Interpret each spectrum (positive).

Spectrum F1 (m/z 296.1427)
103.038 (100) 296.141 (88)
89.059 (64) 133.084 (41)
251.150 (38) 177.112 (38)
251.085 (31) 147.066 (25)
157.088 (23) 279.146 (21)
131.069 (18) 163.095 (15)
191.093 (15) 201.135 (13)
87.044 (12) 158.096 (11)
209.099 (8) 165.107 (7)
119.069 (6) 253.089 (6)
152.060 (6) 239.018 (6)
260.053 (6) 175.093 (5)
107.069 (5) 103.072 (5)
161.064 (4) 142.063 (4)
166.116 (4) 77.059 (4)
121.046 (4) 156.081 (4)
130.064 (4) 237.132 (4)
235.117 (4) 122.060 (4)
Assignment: Mass differences fit C2H7N to 251.085. Tentatively sumatriptan, CNS(=O)(=O)Cc1ccc2[nH]cc(CCN(C)C)c2c1 (C14H21N3O2S, [M+H]+). Class: Indoles and derivatives. Confidence 0.62. It comes off at 2.3 min.
Candidates for C14H21N3O2S [M+H]+, with the chance of each: sumatriptan, CNS(=O)(=O)Cc1ccc2[nH]cc(CCN(C)C)c2c1 0.62; not listed 0.38

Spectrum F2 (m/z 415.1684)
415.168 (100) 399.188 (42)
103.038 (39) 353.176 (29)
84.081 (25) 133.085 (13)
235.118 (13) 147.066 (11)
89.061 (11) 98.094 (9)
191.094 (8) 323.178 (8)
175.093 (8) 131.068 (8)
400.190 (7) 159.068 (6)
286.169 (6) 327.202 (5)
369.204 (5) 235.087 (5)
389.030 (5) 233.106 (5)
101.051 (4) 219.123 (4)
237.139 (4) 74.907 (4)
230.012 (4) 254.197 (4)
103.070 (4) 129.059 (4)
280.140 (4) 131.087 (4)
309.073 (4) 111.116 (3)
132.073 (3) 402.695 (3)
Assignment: By mass alone: 111.116 C8H15+, 103.038 C4H7O3+, 84.081 C5H10N+. Possible markers: 84.081 (lysine or pipecolate immonium). Formula: undetermined. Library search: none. It comes off at 2.7 min.

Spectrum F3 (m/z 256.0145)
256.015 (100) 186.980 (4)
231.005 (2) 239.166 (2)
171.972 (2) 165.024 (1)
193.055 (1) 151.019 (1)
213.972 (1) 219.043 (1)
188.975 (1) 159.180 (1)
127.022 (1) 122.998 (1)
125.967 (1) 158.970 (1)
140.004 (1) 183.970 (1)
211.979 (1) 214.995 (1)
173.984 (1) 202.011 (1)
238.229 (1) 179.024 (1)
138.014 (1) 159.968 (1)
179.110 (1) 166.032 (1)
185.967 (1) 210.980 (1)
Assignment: The ion is C9H8Cl2N5+. It comes off at 2.9 min.

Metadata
Organism: Homo sapiens
MS platform: maXis impact HD
Extract: 90% ethanol-water
Material: stool (fecal swab)
Method: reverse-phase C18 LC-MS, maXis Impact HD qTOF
Study: American Gut Phase 1 - Metabolomics
Accession: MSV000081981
